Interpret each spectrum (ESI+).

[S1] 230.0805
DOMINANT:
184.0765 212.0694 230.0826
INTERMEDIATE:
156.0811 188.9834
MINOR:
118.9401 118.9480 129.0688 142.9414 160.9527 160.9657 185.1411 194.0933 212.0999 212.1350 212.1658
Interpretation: Mass differences fit H2O to 212.0694, CH2O2 to 184.0765, C2H2O3 to 156.0811. Formula: undetermined. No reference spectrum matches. It comes off at 902 s.

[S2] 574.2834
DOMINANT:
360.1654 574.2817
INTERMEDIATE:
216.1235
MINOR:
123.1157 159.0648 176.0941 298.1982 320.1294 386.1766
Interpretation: Best ion formula, uncertain: C27H44NO12+. This scan alone may not settle the call. It comes off at 902 s.
Assigned peaks: 574.2817: precursor; 360.1654: C16H26NO8+; 216.1235: C10H18NO4+; 159.0648: C7H11O4+; 123.1157: C9H15+

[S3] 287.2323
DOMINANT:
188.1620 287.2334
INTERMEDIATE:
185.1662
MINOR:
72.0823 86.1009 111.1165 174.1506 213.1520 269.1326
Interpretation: The ion is C15H31N2O3+. This scan alone may not settle the call. It comes off at 901 s.

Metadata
Acquired on: TripleTOF 5600
Material: culture medium
Method: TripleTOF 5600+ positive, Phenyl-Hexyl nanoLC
Run type: medium control
Treatment: 5.13 M NaCl
Study: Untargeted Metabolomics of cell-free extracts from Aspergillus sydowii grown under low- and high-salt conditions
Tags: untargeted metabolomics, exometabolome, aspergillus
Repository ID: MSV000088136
